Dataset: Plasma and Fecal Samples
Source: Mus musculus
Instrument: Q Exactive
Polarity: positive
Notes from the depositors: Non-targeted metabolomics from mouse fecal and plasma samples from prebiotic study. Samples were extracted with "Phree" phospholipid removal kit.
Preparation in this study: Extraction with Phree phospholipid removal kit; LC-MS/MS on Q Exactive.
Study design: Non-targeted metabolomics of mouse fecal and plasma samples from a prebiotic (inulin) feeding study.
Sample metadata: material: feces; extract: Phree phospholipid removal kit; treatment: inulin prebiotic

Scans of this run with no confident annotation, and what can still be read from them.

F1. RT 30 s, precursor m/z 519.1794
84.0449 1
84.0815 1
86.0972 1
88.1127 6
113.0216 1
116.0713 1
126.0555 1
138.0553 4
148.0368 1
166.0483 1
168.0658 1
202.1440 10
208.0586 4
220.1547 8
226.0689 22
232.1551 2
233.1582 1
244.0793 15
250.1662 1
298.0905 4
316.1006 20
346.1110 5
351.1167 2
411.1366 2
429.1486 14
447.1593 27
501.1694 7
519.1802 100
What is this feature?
Likely (NAG)(NAM)-None, CC(=O)NC1C(OC2C(CO)OC(O)C(NC(C)=O)C2OC(C)C(=O)O)OC(CO)C(O)C1O (C19H32N2O13, [M+Na]+). Class: Organooxygen compounds. Estimated probability 0.73.
Peak formulas, by exact mass: 88.1127 C5H14N+; 116.0713 C5H10NO2+; 126.0555 C6H8NO2+; 138.0553 C7H8NO2+; 202.1440 C10H20NO3+; 208.0586 C8H11NNaO4+; 220.1547 C10H22NO4+; 226.0689 C8H13NNaO5+; 232.1551 C11H22NO4+; 244.0793 C8H15NNaO6+; 298.0905 C11H17NNaO7+; 316.1006 C11H19NNaO8+; 346.1110 C12H21NNaO9+; 351.1167 C14H20N2NaO7+; 411.1366 C16H24N2NaO9+; 429.1486 C16H26N2NaO10+ (C3H6O3 lost); 447.1593 C16H28N2NaO11+ (C3H4O2 lost); 501.1694 C19H30N2NaO12+ (H2O lost); 519.1802 C19H32N2NaO13+ (precursor)
Ranked candidates for C19H32N2O13 [M+Na]+: (NAG)(NAM)-None, CC(=O)NC1C(OC2C(CO)OC(O)C(NC(C)=O)C2OC(C)C(=O)O)OC(CO)C(O)C1O 0.73; CC(=O)NC(C=O)C(OC(C)C(=O)O)C(OC1OC(CO)C(O)C(O)C1NC(C)=O)C(O)CO 0.10; beta-MurNAc-(1->4)-GlcpNAc, CC(=O)NC1C(O)OC(CO)C(OC2OC(CO)C(O)C(OC(C)C(=O)O)C2NC(C)=O)C1O 0.03; something else 0.14

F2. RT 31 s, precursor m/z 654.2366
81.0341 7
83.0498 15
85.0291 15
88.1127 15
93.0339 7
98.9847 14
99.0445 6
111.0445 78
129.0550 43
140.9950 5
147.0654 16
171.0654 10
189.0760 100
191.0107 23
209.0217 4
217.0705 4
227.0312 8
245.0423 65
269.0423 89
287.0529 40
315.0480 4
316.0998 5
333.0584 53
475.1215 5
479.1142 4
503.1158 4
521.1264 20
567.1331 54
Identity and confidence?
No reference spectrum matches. Candidate ion formulas, none certain: C23H45NO18P+, score 0.20; C28H41NNaO15+, score 0.11. Fragments with one fitting formula: 129.0550 C6H9O3+, 111.0445 C6H7O2+, 99.0445 C5H7O2+, 93.0339 C6H5O+, 88.1127 C5H14N+, 85.0291 C4H5O2+, 83.0498 C5H7O+, 81.0341 C5H5O+.

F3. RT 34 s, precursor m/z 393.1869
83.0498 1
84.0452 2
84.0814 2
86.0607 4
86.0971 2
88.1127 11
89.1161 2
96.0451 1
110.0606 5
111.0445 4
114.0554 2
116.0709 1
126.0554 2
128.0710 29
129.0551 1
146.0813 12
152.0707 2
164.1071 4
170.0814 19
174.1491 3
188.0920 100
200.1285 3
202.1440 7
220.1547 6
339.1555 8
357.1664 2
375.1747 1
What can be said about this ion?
Ion C16H29N2O9+, likely [M+H]+ of C16H28N2O9; structure open. Class: Organooxygen compounds. Estimated probability 0.79.
Peak formulas, by exact mass: 86.0607 C4H8NO+; 88.1127 C5H14N+; 110.0606 C6H8NO+; 111.0445 C6H7O2+; 128.0710 C6H10NO2+; 146.0813 C6H12NO3+; 170.0814 C8H12NO3+; 188.0920 C8H14NO4+; 202.1440 C10H20NO3+; 220.1547 C10H22NO4+; 339.1555 C16H23N2O6+ (3 H2O lost)
Ranked candidates for C16H28N2O9 [M+H]+: CC(=O)NC1C(O)C(C)OC(OC2C(O)C(C)OC(O)C2NC(C)=O)C1O (in silico) 0.11; alpha-FucpNAc-(1->3)-FucpNAc, CC(=O)NC1C(OC2C(O)C(C)OC(O)C2NC(C)=O)OC(C)C(O)C1O 0.03; something else 0.86

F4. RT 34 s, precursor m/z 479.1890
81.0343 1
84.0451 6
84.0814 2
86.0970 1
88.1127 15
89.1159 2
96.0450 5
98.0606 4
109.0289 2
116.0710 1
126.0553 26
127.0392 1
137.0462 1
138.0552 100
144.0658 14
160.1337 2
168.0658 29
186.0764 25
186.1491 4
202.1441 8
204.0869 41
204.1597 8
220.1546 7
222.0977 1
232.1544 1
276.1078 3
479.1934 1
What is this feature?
Likely (NAG)(NAM)-None, CC(=O)NC1C(OC2C(CO)OC(O)C(NC(C)=O)C2OC(C)C(=O)O)OC(CO)C(O)C1O or a close isomer (C19H32N2O13, [M+H-H2O]+). Class: Organooxygen compounds. Estimated probability 0.81.
Peak formulas, by exact mass: 84.0451 C4H6NO+; 88.1127 C5H14N+; 96.0450 C5H6NO+; 98.0606 C5H8NO+; 126.0553 C6H8NO2+; 138.0552 C7H8NO2+; 144.0658 C6H10NO3+; 168.0658 C8H10NO3+; 186.0764 C8H12NO4+; 202.1441 C10H20NO3+; 204.0869 C8H14NO5+; 204.1597 C10H22NO3+; 220.1546 C10H22NO4+; 479.1934 C19H31N2O12+ (precursor)
Ranked candidates: (NAG)(NAM)-None, CC(=O)NC1C(OC2C(CO)OC(O)C(NC(C)=O)C2OC(C)C(=O)O)OC(CO)C(O)C1O as [M+H-H2O]+ 0.24; (NAG)(anNAM)-None, CC(=O)NC1C(OC2C3COC(O3)C(NC(C)=O)C2OC(C)C(=O)O)OC(CO)C(O)C1O as [M+H]+ 0.07; beta-MurNAc-(1->4)-GlcpNAc, CC(=O)NC1C(O)OC(CO)C(OC2OC(CO)C(O)C(OC(C)C(=O)O)C2NC(C)=O)C1O as [M+H-H2O]+ 0.07; CC(=O)NC1C(OC(=O)C(C)OC2C(O)C(CO)OC(O)C2NC(C)=O)OC(CO)C(O)C1O as [M+H-H2O]+ 0.03; something else 0.59

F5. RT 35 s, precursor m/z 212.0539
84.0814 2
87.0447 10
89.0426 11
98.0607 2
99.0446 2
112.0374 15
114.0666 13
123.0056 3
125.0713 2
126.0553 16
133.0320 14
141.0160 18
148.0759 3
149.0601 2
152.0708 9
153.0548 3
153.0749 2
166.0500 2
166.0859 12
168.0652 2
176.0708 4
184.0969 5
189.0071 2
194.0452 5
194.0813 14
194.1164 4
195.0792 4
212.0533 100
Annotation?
Ion formula probably C7H11NNaO5+. This ion alone may not settle the call.

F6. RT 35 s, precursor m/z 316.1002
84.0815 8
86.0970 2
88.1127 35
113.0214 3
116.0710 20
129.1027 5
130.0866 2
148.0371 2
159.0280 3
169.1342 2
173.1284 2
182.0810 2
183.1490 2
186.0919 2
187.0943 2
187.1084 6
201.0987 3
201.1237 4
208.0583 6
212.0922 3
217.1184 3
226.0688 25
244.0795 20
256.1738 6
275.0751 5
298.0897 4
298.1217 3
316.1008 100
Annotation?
Likely N-Acetylmuramic Acid, CC(=O)NC1C(O)OC(CO)C(O)C1OC(C)C(=O)O or a close isomer (C11H19NO8, [M+Na]+). Class: Organooxygen compounds. Estimated probability 0.79.
Peak formulas, by exact mass: 84.0815 C5H10N+; 86.0970 C5H12N+; 88.1127 C5H14N+; 113.0214 C3H6NaO3+; 116.0710 C5H10NO2+; 130.0866 C6H12NO2+; 148.0371 C6H7NNaO2+; 182.0810 C9H12NO3+; 187.0943 C7H16NaO4+; 208.0583 C8H11NNaO4+; 212.0922 C10H14NO4+; 226.0688 C8H13NNaO5+ (C3H6O3 lost); 244.0795 C8H15NNaO6+ (C3H4O2 lost); 275.0751 C9H16NaO8+ (C2H3N lost); 298.0897 C11H17NNaO7+ (H2O lost); 316.1008 C11H19NNaO8+ (precursor)
Ranked candidates for C11H19NO8 [M+Na]+: N-Acetylmuramic Acid, CC(=O)NC1C(O)OC(CO)C(O)C1OC(C)C(=O)O 0.53; 2-Acetamido-4-O-(1-carboxyethyl)-2-deoxyglucose, CC(=O)NC1C(O)OC(CO)C(OC(C)C(=O)O)C1O 0.03; CC(=O)NC1C(O)OC(CO)C(O)C1OC(=O)C(C)O 0.03; something else 0.41

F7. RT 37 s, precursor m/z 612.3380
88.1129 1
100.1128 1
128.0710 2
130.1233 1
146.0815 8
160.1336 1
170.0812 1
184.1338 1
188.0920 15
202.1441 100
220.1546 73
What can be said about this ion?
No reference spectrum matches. Candidate ion formulas, none certain: C31H50NO11+, score 0.77. Top candidate: [M+NH4]+ of C31H46O11. Assuming C31H50NO11+: fragment formulas: 220.1546 C10H22NO4+, 202.1441 C10H20NO3+, 188.0920 C8H14NO4+.

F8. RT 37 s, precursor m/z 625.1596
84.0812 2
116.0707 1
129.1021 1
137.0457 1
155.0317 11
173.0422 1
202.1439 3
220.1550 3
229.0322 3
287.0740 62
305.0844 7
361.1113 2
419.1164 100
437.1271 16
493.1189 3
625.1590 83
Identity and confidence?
Ion C22H34NaO19+, likely [M+Na]+ of C22H34O19; structure open. Estimated probability 0.82.
Peak formulas, by exact mass: 155.0317 C5H8NaO4+; 287.0740 C10H16NaO8+; 305.0844 C10H18NaO9+; 419.1164 C15H24NaO12+; 437.1271 C15H26NaO13+; 625.1590 C22H34NaO19+ (precursor)
Ranked candidates for C22H34O19 [M+Na]+: Ribocitrin, O=C(O)CCC(CC(=O)O)(OC1OC(CO)C(OC2OC(CO)C(O)C2OC2OC(CO)C(O)C2O)C1O)C(=O)O 0.46; O=C(O)CCC(CC(=O)O)(OC1OC(CO)C(OC2OC(CO)C(O)C2O)C1OC1OC(CO)C(O)C1O)C(=O)O 0.18; something else 0.36

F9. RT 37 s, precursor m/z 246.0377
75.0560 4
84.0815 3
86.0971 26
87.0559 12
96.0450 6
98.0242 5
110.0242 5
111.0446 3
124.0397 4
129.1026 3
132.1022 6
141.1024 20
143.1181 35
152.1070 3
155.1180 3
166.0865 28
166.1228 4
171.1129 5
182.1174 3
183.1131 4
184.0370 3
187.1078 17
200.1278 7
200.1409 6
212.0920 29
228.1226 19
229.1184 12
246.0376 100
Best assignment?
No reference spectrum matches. No confident formula. Fragments with one fitting formula: 124.0397 C6H6NO2+, 111.0446 C6H7O2+, 110.0242 C5H4NO2+, 98.0242 C4H4NO2+, 96.0450 C5H6NO+, 87.0559 C3H7N2O+, 75.0560 C2H7N2O+.

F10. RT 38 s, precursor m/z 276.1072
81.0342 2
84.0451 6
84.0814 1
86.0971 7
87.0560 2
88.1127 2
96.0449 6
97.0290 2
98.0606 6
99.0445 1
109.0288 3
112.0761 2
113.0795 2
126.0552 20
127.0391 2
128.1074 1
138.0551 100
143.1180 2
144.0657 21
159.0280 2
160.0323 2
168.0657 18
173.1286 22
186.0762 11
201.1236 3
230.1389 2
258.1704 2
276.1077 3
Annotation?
Likely N-Acetylmuramic Acid, CC(=O)NC1C(O)OC(CO)C(O)C1OC(C)C(=O)O (C11H19NO8, [M+H-H2O]+). Estimated probability 0.76.
Peak formulas, by exact mass: 84.0451 C4H6NO+; 86.0971 C5H12N+; 96.0449 C5H6NO+; 98.0606 C5H8NO+; 126.0552 C6H8NO2+; 138.0551 C7H8NO2+; 144.0657 C6H10NO3+; 168.0657 C8H10NO3+; 186.0762 C8H12NO4+ (C3H6O3 lost); 276.1077 C11H18NO7+ (precursor)
Ranked candidates: N-Acetylmuramic Acid, CC(=O)NC1C(O)OC(CO)C(O)C1OC(C)C(=O)O as [M+H-H2O]+ 0.76; CC(O)=NC1C2OCC(O2)C(O)C1OC(C)C(=O)O as [M+H]+ 0.13; something else 0.11

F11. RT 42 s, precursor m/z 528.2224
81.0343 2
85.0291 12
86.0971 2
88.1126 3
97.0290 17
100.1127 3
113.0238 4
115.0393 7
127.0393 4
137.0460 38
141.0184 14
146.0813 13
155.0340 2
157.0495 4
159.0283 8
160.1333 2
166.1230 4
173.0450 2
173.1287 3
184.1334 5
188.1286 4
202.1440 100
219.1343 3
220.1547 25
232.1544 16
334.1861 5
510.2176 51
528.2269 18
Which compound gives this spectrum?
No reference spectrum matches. No confident formula. Fragments with one fitting formula: 146.0813 C6H12NO3+, 137.0460 C5H5N4O+, 115.0393 C5H7O3+, 97.0290 C5H5O2+, 85.0291 C4H5O2+.

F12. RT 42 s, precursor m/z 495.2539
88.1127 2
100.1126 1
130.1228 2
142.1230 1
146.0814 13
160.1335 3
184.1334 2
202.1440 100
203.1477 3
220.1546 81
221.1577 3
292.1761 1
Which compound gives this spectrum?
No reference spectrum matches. Candidate ion formulas, none certain: C25H39N2O6S+, score 0.16. Fragments with one fitting formula: 146.0814 C6H12NO3+.

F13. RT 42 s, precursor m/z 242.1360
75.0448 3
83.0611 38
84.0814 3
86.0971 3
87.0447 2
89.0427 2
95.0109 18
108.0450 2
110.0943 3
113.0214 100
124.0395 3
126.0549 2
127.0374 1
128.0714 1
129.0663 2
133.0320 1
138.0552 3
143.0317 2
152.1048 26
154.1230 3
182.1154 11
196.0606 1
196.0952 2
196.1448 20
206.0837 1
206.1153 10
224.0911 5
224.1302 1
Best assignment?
Ion C10H21NNaO4+, likely [M+Na]+ of C10H21NO4; structure open. Estimated probability 0.86.
Peak formulas, by exact mass: 95.0109 C3H4NaO2+; 113.0214 C3H6NaO3+; 152.1048 C7H15NNaO+ (C3H6O3 lost); 182.1154 C8H17NNaO2+ (C2H4O2 lost)

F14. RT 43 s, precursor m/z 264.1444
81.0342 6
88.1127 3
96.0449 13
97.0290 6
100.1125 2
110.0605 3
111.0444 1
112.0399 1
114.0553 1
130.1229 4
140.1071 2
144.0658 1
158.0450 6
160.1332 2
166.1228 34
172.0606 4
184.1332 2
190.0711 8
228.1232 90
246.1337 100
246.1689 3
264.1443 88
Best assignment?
[M+H]+ of C11H21NO6; a weak lead is 3,4,5,6-tetrahydroxy-N-(3-methylbutyl)oxane-2-carboxamide, CC(C)CCNC(=O)C1OC(O)C(O)C(O)C1O or something close to it. Class: Organooxygen compounds. Estimated probability 0.58.
Peak formulas, by exact mass: 81.0342 C5H5O+; 96.0449 C5H6NO+; 97.0290 C5H5O2+; 166.1228 C10H16NO+ (CH6O5 lost); 190.0711 C7H12NO5+ (C4H10O lost); 228.1232 C11H18NO4+ (2 H2O lost); 246.1337 C11H20NO5+ (H2O lost); 264.1443 C11H22NO6+ (precursor)
Ranked candidates for C11H21NO6 [M+H]+: 3,4,5,6-tetrahydroxy-N-(3-methylbutyl)oxane-2-carboxamide, CC(C)CCNC(=O)C1OC(O)C(O)C(O)C1O 0.58; 3,4,5,6-tetrahydroxy-N-pentyloxane-2-carboxamide, CCCCCNC(=O)C1OC(O)C(O)C(O)C1O 0.15; something else 0.27

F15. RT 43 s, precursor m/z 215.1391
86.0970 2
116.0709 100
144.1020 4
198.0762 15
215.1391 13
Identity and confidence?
Ion C10H19N2O3+, likely [M+H]+ of C10H18N2O3; structure open. Class: Carboxylic acids and derivatives. Estimated probability 0.89.
Peak formulas, by exact mass: 116.0709 C5H10NO2+ (C5H9NO lost); 144.1020 C7H14NO2+ (C3H5NO lost); 215.1391 C10H19N2O3+ (precursor)
Ranked candidates for C10H18N2O3 [M+H]+: Valylproline, CC(C)C(N)C(=O)N1CCCC1C(=O)O 0.37; something else 0.63

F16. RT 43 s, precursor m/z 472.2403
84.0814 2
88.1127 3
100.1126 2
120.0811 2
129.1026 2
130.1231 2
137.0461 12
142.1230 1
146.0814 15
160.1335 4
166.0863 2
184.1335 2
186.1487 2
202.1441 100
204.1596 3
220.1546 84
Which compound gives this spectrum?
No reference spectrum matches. Candidate ion formulas, none certain: C19H38NO12+, score 0.45; C20H34N5O8+, score 0.24. Fragments with one fitting formula: 146.0814 C6H12NO3+, 137.0461 C5H5N4O+.

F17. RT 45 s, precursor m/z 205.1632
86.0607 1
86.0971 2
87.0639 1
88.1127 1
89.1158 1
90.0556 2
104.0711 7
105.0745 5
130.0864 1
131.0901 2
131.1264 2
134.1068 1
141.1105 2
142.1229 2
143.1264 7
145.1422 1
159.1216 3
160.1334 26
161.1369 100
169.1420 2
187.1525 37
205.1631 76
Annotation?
Ion formula C10H22NO3+; adduct and structure open. The selected precursor is its M+1 isotope peak.

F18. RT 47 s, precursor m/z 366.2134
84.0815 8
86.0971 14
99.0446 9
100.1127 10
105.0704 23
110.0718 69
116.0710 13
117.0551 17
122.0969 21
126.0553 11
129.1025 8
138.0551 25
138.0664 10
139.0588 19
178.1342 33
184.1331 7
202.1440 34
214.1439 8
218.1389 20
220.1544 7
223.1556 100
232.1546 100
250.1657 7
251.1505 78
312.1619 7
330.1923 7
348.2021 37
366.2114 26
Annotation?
Ion C17H28N5O4+, likely [M+H]+ of C17H27N5O4; structure open. This scan alone may not settle the call. Estimated probability 0.77.
Peak formulas, by exact mass: 84.0815 C5H10N+; 86.0971 C5H12N+; 99.0446 C5H7O2+; 100.1127 C6H14N+; 105.0704 C8H9+; 110.0718 C5H8N3+; 116.0710 C5H10NO2+; 117.0551 C5H9O3+; 122.0969 C8H12N+; 126.0553 C6H8NO2+; 129.1025 C6H13N2O+; 138.0551 C7H8NO2+; 138.0664 C6H8N3O+; 178.1342 C10H16N3+; 184.1331 C10H18NO2+; 202.1440 C10H20NO3+; 214.1439 C11H20NO3+; 218.1389 C10H20NO4+; 220.1544 C10H22NO4+; 223.1556 C11H19N4O+; 232.1546 C11H22NO4+; 250.1657 C12H20N5O+; 251.1505 C12H19N4O2+; 330.1923 C17H24N5O2+ (2 H2O lost); 366.2114 C17H28N5O4+ (precursor)
Ranked candidates for C17H27N5O4 [M+H]+: CC(C)CC(N)C(=O)NC(Cc1cnc[nH]1)C(=O)N1CCCC1C(=O)O 0.28; CCC(C)C(N)C(=O)NC(Cc1cnc[nH]1)C(=O)N1CCCC1C(=O)O 0.12; something else 0.60

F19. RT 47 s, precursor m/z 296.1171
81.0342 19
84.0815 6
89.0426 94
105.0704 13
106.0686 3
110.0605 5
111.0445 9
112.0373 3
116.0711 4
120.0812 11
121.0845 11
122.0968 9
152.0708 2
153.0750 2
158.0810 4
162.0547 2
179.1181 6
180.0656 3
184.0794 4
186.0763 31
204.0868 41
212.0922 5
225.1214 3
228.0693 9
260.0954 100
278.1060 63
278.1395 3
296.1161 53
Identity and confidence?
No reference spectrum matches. Candidate ion formulas, none certain: C11H22NO6S+, score 0.13. Precursor loses H2O to 278.1060, 2 H2O to 260.0954. Fragments with one fitting formula: 122.0968 C8H12N+, 120.0812 C8H10N+, 111.0445 C6H7O2+, 110.0605 C6H8NO+, 105.0704 C8H9+, 84.0815 C5H10N+, 81.0342 C5H5O+.
